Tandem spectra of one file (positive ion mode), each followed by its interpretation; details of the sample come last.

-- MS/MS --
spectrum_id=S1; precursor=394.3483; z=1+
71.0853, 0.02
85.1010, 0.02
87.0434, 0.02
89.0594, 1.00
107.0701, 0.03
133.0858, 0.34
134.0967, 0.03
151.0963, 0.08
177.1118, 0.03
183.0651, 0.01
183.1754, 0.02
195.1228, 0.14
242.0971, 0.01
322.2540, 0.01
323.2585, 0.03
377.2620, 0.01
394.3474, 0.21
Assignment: Small ions: 151.0963 C6H15O4+, 133.0858 C6H13O3+, 89.0594 C4H9O2+. It comes off at 17.5 min.

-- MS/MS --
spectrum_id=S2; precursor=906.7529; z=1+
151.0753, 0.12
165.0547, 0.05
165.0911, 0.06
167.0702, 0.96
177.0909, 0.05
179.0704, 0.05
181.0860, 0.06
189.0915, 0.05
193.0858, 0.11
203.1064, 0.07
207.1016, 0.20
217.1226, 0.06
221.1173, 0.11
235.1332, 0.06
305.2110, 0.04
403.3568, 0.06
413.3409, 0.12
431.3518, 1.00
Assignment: Small ions: 167.0702 C9H11O3+, 165.0911 C10H13O2+, 151.0753 C9H11O2+. It comes off at 18.2 min.

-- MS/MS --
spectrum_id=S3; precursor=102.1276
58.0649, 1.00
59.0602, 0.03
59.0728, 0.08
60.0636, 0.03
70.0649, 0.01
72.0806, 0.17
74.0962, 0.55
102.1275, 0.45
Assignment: [M+H]+ of C6H15N, probably Triethylamine, CCN(CC)CC. Class: Organonitrogen compounds. It comes off at 17.7 min.
Ranked candidates for C6H15N [M+H]+: Triethylamine, CCN(CC)CC 0.81 | none of these 0.19
Annotated peaks: 102.1275 C6H16N+ precursor | 74.0962 C4H12N+ | 72.0806 C4H10N+ | 58.0649 C3H8N+

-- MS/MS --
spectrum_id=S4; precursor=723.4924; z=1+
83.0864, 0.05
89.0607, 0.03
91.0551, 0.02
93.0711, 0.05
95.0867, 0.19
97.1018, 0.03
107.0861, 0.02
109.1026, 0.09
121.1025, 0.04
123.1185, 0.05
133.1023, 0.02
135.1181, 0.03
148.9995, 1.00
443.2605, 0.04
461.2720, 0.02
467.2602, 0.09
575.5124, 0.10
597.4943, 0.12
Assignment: Tentative composition C39H73NaO8P+. It comes off at 17.7 min.
Ranked candidates for C39H73O8P [M+Na]+: 1-palmitoyl-2-linoleoyl-glycero-3-phosphoethanol, CCCCCC=CCC=CCCCCCCCC(=O)OC(COC(=O)CCCCCCCCCCCCCCC)COP(=O)(O)OCC 0.10 | CCCCCC=CCC=CCCCCCCCC(=O)OCC(COP(=O)(O)OCC)OC(=O)CCCCCCCCCCCCCCC 0.04 | none of these 0.86

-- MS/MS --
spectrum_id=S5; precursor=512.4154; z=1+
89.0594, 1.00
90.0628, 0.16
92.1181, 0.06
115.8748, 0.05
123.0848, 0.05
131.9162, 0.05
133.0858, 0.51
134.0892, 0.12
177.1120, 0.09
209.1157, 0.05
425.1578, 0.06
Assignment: Small ions: 133.0858 C6H13O3+, 89.0594 C4H9O2+. It comes off at 17.7 min.

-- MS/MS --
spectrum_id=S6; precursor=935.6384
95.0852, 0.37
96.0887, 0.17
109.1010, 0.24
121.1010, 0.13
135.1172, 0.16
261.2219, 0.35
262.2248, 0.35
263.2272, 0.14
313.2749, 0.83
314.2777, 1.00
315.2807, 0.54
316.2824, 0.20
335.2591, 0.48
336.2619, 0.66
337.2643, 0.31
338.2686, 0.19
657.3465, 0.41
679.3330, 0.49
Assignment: Small ions: 121.1010 C9H13+, 109.1010 C8H13+, 95.0852 C7H11+. It comes off at 18.1 min.

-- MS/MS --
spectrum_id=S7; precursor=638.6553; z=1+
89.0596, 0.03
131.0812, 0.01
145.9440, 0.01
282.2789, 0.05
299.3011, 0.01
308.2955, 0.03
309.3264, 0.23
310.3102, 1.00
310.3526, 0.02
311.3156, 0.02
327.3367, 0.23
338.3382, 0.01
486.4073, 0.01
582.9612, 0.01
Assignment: Ranked ion formulas (unconfirmed): C40H84N3O2+ (score 0.41, explains 70%). It comes off at 18.1 min.

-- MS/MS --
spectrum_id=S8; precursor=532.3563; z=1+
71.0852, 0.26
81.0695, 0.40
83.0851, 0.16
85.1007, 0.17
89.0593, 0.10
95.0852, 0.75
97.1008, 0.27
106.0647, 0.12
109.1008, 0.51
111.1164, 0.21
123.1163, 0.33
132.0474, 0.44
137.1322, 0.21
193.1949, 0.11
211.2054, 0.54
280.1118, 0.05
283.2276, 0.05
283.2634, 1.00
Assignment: Small ions: 137.1322 C10H17+, 123.1163 C9H15+, 111.1164 C8H15+, 109.1008 C8H13+, 106.0647 C7H8N+, 97.1008 C7H13+, 95.0852 C7H11+, 89.0593 C4H9O2+, 85.1007 C6H13+, 83.0851 C6H11+, 81.0695 C6H9+, 71.0852 C5H11+. Ranked ion formulas (unconfirmed): C30H50N3O3S+ (score 0.43, explains 98%). It comes off at 17.7 min.

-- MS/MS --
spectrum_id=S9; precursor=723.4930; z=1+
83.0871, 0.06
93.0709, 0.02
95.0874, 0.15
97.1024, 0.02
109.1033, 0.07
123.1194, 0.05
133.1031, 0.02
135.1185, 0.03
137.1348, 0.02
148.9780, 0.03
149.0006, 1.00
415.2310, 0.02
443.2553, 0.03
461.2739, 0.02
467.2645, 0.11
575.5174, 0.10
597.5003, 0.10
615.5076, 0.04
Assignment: Tentative composition C39H73NaO8P+. It comes off at 18.3 min.

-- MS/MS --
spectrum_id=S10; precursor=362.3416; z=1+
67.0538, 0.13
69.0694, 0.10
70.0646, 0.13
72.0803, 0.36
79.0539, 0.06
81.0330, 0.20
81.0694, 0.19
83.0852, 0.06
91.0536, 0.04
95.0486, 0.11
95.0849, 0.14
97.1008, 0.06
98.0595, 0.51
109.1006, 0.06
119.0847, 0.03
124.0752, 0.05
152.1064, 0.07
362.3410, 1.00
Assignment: Tentatively the lipid FA 20:2 amide of pyrrolidine (C24H43NO, [M+H]+). It comes off at 17.5 min.
Annotated peaks: 362.3410 C24H44NO+ precursor | 152.1064 C9H14NO+ | 124.0752 C7H10NO+ | 119.0847 C9H11+ | 109.1006 C8H13+ | 98.0595 C5H8NO+ | 97.1008 C7H13+ | 95.0849 C7H11+ | 95.0486 C6H7O+ | 91.0536 C7H7+ | 83.0852 C6H11+ | 81.0694 C6H9+ | 81.0330 C5H5O+ | 79.0539 C6H7+ | 72.0803 C4H10N+ | 70.0646 C4H8N+ | 69.0694 C5H9+ | 67.0538 C5H7+

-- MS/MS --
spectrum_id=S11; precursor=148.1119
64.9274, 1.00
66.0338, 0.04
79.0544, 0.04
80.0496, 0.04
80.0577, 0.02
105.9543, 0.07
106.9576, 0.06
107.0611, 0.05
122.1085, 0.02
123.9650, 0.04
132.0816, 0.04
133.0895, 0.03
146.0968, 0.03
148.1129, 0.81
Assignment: Tentative composition C10H14N+. The call may need more than this one scan. Some main peaks are unassigned, so the spectrum may be mixed. It comes off at 18.1 min.

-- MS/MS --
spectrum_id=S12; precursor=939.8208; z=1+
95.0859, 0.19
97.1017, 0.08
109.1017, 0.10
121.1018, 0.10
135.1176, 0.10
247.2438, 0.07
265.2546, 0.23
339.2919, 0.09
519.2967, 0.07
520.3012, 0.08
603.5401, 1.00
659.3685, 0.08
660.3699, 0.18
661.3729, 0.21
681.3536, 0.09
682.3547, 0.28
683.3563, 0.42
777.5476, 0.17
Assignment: Tentative composition C57H111O9+. A better scan would help confirm this. It comes off at 18.1 min.

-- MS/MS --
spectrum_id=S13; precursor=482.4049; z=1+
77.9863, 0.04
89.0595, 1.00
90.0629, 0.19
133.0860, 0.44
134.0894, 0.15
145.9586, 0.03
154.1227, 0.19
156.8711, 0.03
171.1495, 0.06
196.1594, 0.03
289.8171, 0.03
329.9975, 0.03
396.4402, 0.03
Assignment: Small ions: 171.1495 C9H19N2O+, 154.1227 C9H16NO+, 133.0860 C6H13O3+, 89.0595 C4H9O2+. It comes off at 17.8 min.

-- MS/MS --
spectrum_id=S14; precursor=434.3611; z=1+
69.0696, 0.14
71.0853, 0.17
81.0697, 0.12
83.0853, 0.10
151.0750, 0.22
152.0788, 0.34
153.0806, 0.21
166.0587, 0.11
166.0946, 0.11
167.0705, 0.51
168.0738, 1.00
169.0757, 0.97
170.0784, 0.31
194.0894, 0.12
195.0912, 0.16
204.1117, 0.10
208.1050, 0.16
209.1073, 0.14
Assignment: Small ions: 167.0705 C9H11O3+, 83.0853 C6H11+, 81.0697 C6H9+, 71.0853 C5H11+, 69.0696 C5H9+. It comes off at 18.3 min.

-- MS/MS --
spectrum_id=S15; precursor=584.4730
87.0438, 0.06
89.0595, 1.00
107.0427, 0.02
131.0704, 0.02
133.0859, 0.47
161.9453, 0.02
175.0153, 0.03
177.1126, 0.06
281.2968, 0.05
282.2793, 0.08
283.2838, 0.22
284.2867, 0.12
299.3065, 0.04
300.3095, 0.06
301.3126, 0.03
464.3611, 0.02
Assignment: [M+NH4]+ of C30H62O9; a weak lead is CCCCCCCCCCCCCCOCCOCCOCCOCCOCCOCCOCCOCCO or something close to it. Class: Organooxygen compounds. It comes off at 18.1 min.
Ranked candidates for C30H62O9 [M+NH4]+: CCCCCCCCCCCCCCOCCOCCOCCOCCOCCOCCOCCOCCO 0.58 | CCCCCCCCCCCCOCC(C)OCC(C)OCCOCCOCCOCCOCCOCCO 0.06 | none of these 0.36
Annotated peaks: 282.2793 C18H36NO+ | 177.1126 C8H17O4+ | 133.0859 C6H13O3+ | 89.0595 C4H9O2+ | 87.0438 C4H7O2+

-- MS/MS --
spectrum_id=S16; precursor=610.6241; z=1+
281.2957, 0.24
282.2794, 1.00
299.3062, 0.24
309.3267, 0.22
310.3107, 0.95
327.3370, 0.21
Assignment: Tentative composition C38H80N3O2+. This ion alone may not settle the call. It comes off at 18.1 min.
Annotated peaks: 327.3370 C20H43N2O+ | 310.3107 C20H40NO+ | 309.3267 C20H41N2+ | 299.3062 C18H39N2O+ | 282.2794 C18H36NO+ | 281.2957 C18H37N2+

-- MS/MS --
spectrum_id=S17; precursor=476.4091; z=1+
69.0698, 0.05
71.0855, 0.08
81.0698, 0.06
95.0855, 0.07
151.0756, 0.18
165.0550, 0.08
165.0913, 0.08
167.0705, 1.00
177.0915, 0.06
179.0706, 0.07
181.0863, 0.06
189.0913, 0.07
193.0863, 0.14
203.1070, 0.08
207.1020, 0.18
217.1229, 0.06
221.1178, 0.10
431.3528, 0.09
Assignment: Tentative composition C30H54NO3+. The call may need more than this one scan. It comes off at 18.2 min.
Annotated peaks: 431.3528 C28H47O3+ | 221.1178 C13H17O3+ | 217.1229 C14H17O2+ | 207.1020 C12H15O3+ | 203.1070 C13H15O2+ | 193.0863 C11H13O3+ | 189.0913 C12H13O2+ | 181.0863 C10H13O3+ | 179.0706 C10H11O3+ | 177.0915 C11H13O2+ | 167.0705 C9H11O3+ | 165.0913 C10H13O2+ | 165.0550 C9H9O3+ | 151.0756 C9H11O2+ | 95.0855 C7H11+ | 81.0698 C6H9+ | 71.0855 C5H11+ | 69.0698 C5H9+

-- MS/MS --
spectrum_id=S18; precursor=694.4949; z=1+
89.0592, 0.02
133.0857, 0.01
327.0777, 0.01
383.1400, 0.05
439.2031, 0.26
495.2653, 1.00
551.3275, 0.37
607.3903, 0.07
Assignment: Ranked ion formulas (unconfirmed): C43H69NO4P+ (score 0.09, explains 100%). It comes off at 17.9 min.

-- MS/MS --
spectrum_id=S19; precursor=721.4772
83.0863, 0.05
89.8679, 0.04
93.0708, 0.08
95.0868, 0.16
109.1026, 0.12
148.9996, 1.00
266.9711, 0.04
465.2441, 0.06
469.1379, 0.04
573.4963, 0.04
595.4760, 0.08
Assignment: Likely the lipid PA 36:3 (C39H71O8P, [M+Na]+). This ion alone may not settle the call. It comes off at 17.6 min.
Annotated peaks: 83.0863 C6H11+

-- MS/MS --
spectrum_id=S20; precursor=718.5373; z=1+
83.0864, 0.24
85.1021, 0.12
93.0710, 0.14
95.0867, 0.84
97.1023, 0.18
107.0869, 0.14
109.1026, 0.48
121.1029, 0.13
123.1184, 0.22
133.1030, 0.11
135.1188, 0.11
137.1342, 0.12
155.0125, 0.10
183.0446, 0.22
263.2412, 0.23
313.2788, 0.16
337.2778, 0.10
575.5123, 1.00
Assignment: Tentative composition C39H77NO8P+. It comes off at 17.6 min.

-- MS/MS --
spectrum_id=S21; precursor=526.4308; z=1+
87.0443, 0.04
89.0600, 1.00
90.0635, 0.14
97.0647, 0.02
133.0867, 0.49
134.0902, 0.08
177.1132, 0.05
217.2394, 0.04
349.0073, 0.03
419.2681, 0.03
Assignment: C27H60NO8+; most likely C27H56O8 as [M+NH4]+. No structure assigned. Class: Organooxygen compounds. It comes off at 17.4 min.
Ranked candidates for C27H56O8 [M+NH4]+: CCCCCCCCCCCCCOCCOCCOCCOCCOCCOCCOCCO 0.18 | CCCCCCCCCCCC(C)OCCOCCOCCOCCOCCOCCOCCO (in silico) 0.06 | none of these 0.76

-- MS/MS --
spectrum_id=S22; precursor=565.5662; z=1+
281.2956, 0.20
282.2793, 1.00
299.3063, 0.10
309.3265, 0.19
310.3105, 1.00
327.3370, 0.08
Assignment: [M+H]+ of C36H72N2O2; probably N-[2-(hexadecanoylamino)ethyl]octadecanamide, CCCCCCCCCCCCCCCCCC(=O)NCCNC(=O)CCCCCCCCCCCCCCC or a near isomer. Class: Fatty Acyls. It comes off at 18.1 min.
Ranked candidates for C36H72N2O2 [M+H]+: N-[2-(hexadecanoylamino)ethyl]octadecanamide, CCCCCCCCCCCCCCCCCC(=O)NCCNC(=O)CCCCCCCCCCCCCCC 0.73 | none of these 0.27
Annotated peaks: 327.3370 C20H43N2O+ | 310.3105 C20H40NO+ | 309.3265 C20H41N2+ | 299.3063 C18H39N2O+ | 282.2793 C18H36NO+ | 281.2956 C18H37N2+

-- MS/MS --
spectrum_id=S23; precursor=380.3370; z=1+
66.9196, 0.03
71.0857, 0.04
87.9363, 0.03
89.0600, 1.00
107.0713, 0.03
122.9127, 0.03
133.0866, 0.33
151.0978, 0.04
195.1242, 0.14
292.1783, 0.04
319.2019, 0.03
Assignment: Tentative composition C20H46NO5+. The call may need more than this one scan. It comes off at 18.1 min.

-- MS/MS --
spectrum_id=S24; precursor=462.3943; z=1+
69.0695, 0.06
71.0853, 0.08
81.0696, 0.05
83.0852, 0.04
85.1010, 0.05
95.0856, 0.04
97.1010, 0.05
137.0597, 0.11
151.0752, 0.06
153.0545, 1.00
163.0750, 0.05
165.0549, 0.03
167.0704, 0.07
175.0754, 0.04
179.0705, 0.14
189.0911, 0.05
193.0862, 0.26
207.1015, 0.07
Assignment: Tentative composition C29H52NO3+. The call may need more than this one scan. It comes off at 17.7 min.
Annotated peaks: 207.1015 C12H15O3+ | 193.0862 C11H13O3+ | 189.0911 C12H13O2+ | 179.0705 C10H11O3+ | 167.0704 C9H11O3+ | 163.0750 C10H11O2+ | 153.0545 C8H9O3+ | 151.0752 C9H11O2+ | 137.0597 C8H9O2+ | 97.1010 C7H13+ | 95.0856 C7H11+ | 85.1010 C6H13+ | 83.0852 C6H11+ | 81.0696 C6H9+ | 71.0853 C5H11+ | 69.0695 C5H9+

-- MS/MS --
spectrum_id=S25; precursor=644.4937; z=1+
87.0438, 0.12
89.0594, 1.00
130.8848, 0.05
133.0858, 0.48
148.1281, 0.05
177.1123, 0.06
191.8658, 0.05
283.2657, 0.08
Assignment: C32H70NO11+; most likely C32H66O11 as [M+NH4]+. No structure assigned. Class: Organooxygen compounds. It comes off at 17.9 min.
Ranked candidates for C32H66O11 [M+NH4]+: CCCCCCCCCCCCOCCOCCOCCOCCOCCOCCOCCOCCOCCOCCO 0.24 | CC(C)CC(C)CC(CC(C)C)OCCOCCOCCOCCOCCOCCOCCOCCOCCOCCO 0.06 | CCCCCCCCCCC(C)OCCOCCOCCOCCOCCOCCOCCOCCOCCOCCO (in silico) 0.04 | none of these 0.66
Annotated peaks: 177.1123 C8H17O4+ | 133.0858 C6H13O3+ | 89.0594 C4H9O2+ | 87.0438 C4H7O2+

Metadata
Species: Piper
Mass spectrometer: Orbitrap ID-X
Preparation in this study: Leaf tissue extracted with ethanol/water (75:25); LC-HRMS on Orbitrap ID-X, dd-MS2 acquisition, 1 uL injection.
Material: leaf
Method: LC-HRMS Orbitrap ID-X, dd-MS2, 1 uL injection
Extract: ethanol/water 75:25
Title: Piper Plants LC-HRMS Screening
